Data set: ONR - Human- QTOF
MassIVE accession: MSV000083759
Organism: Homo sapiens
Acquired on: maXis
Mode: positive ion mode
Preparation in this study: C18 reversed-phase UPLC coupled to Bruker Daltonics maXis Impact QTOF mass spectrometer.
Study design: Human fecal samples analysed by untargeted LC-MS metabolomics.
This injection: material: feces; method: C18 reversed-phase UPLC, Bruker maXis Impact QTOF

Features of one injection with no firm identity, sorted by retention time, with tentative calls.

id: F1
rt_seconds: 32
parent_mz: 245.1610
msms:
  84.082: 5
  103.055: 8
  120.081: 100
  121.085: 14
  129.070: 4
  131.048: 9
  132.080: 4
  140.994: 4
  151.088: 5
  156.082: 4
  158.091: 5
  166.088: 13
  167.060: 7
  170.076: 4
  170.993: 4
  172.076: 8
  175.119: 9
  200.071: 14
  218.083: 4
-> Formula candidates: C10H21N4O3+, score 0.08. Low-mass fragments fit 120.081 C8H10N+.

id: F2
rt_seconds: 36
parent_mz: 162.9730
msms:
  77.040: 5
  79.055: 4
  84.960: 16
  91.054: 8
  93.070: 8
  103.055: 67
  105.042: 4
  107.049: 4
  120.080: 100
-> Not annotated.

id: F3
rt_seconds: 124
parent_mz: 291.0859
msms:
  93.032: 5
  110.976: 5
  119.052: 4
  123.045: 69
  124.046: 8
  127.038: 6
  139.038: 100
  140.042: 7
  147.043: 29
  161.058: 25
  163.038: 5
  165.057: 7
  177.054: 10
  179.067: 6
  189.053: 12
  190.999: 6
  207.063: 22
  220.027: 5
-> Best ion formula, uncertain: C15H15O6+. This spectrum alone may not be enough to confirm it. (p = 0.66).
Annotated peaks: 123.045 C7H7O2+ (loss of C8H8O4) | 127.038 C6H7O3+ (loss of C9H8O3) | 139.038 C7H7O3+ (loss of C8H8O3) | 147.043 C9H7O2+ (loss of C6H8O4) | 177.054 C10H9O3+ (loss of C5H6O3) | 189.053 C11H9O3+ (loss of C4H6O3)

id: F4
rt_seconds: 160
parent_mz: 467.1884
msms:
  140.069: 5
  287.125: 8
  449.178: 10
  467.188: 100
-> Best ion formula, uncertain: C21H32NaO10+. (p = 0.80).
Annotated peaks: 287.125 C15H20NaO4+ (loss of C6H12O6) | 449.178 C21H30NaO9+ (loss of H2O) | 467.188 precursor

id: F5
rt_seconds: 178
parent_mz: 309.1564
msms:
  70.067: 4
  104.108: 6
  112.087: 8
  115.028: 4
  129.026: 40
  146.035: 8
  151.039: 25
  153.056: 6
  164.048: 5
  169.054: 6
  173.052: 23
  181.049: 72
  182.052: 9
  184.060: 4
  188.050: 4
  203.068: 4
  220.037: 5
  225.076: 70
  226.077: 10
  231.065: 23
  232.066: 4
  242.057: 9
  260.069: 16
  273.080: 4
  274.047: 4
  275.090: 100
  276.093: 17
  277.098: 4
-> Low-mass fragments fit 112.087 C5H10N3+, 104.108 C5H14NO+.

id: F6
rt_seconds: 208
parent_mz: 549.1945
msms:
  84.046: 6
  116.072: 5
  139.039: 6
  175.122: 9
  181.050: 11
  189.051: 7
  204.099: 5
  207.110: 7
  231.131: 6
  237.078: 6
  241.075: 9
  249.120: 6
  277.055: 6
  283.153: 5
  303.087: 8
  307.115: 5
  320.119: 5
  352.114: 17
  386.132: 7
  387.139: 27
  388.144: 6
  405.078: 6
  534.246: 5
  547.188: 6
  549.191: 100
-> Best ion formula, uncertain: C25H34NaO12+. A better scan would help confirm this.

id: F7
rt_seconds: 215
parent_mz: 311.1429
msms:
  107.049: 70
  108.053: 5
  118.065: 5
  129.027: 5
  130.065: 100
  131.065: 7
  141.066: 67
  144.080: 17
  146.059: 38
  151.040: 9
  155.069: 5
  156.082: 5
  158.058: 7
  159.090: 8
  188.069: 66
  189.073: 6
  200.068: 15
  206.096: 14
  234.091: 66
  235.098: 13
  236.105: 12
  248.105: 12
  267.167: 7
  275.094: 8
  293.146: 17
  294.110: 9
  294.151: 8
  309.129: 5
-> Low-mass fragments fit 144.080 C10H10N+, 141.066 C6H9N2O2+, 130.065 C9H8N+, 118.065 C8H8N+, 107.049 C7H7O+.

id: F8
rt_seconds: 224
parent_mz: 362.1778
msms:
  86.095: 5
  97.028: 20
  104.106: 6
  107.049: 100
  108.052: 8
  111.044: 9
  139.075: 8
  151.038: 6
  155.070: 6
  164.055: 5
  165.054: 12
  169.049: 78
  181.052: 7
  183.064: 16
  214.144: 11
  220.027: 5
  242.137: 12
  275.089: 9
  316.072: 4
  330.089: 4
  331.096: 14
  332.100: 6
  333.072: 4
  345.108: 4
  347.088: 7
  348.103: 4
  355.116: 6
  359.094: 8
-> Low-mass fragments fit 111.044 C6H7O2+, 107.049 C7H7O+, 104.106 C5H14NO+, 97.028 C5H5O2+.
